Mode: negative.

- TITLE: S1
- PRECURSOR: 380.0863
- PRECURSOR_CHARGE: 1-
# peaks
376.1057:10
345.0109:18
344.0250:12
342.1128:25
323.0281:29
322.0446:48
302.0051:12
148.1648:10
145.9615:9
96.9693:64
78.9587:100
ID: Tentative formulas, best first: C12H19N3O9P- 0.67. If right, neutral C12H20N3O9P, [M-H]-. Assuming C12H19N3O9P-: main product ions: 323.0281 C9H12N2O9P-, 322.0446 C9H13N3O8P-, 96.9693 H2O4P-, 78.9587 O3P-. Retention time: 52 s. Energy setting: 35.

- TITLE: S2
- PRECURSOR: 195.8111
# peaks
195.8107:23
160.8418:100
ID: Reads as inorganic or metal-containing ion. Retention time: 53 s. Energy setting: 35.

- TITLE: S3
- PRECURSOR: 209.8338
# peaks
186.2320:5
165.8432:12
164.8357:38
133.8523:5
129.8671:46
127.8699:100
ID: Reads as inorganic or metal-containing ion. Retention time: 54 s. Energy setting: 35.

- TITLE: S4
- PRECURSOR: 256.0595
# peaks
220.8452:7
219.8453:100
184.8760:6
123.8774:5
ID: Reads as inorganic or metal-containing ion. The spectrum may be mixed. Retention time: 54 s. Energy setting: 35.

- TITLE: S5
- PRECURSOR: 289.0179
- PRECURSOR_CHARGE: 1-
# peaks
155.0094:5
133.0139:100 "C4H5O5- loss of C6H4O5"
115.0034:47 "C4H3O4- loss of C6H6O6"
111.0197:15
71.0136:13 "C3H3O2-"
ID: Ion formula probably C10H9O10-. Retention time: 55 s. Energy setting: 35.
Structure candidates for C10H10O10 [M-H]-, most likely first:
- O=CCC1(O)CC(=O)OC(C(=O)O)CC(=O)OOC1=O (9%)
- 1,4,7,10,13-pentaoxacyclopentadecane-2,5,8,11,14-pentone, O=C1COC(=O)COC(=O)COC(=O)COC(=O)CO1 (4%)
- none of these (87%)

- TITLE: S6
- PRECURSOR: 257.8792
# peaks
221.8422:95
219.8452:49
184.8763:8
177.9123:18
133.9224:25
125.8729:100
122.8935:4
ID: Reads as inorganic or metal-containing ion. Retention time: 55 s. Energy setting: 35.

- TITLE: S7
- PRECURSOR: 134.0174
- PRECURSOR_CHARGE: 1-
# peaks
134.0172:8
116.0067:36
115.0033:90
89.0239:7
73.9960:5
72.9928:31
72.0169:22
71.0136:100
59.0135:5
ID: [M-H]- of C4H6O5, probably Malic acid, O=C(O)CC(O)C(=O)O. The selected precursor is its M+1 isotope peak. Retention time: 55 s. Energy setting: 35.

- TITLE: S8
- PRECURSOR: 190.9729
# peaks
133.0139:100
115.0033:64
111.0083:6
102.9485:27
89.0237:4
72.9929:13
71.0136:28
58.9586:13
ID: The ion is C3H5NaO6P-. Another ion of the same compound would help confirm this. Much of the strong signal is not assigned to this ion. Retention time: 55 s. Energy setting: 35.

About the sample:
Organism or sample type: Vibrio cholerae
Mass spectrometer: Thermo Fusion Orbitrap
Run details: strain: N16961 background; material: bacterial cells; method: rp neg; sample source: Bacterial origin; factor: mutanat
Title: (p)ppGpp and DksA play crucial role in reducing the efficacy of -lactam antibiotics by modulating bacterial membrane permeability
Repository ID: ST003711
